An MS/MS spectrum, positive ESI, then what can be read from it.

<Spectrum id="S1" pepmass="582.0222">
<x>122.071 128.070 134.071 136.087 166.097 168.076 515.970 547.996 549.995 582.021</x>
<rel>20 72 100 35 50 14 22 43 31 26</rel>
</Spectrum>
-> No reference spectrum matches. Ranked ion formulas (unconfirmed): C16H12F3N7O12P+, score 0.77; C18H15F2N3O15P+, score 0.14. Assuming C16H12F3N7O12P+: assigned ions: 549.995 C15H8F3N7O11P+, 136.087 C7H10N3+, 134.071 C7H8N3+, 128.070 C6H10NO2+, 122.071 C6H8N3+. Losses from the precursor: CH4O to 549.995. Observed at 5.9 min.

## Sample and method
Organism: Verongula (sponge)
Sample metadata: setting: Florida Keys; material: frozen sponge tissue; method: C18 reversed phase, positive ESI, Bruker ImpactII Qq-TOF; extract: dichloromethane-methanol (1:1)
Title: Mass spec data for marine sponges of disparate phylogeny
Tags: Marine sponge, Natural products
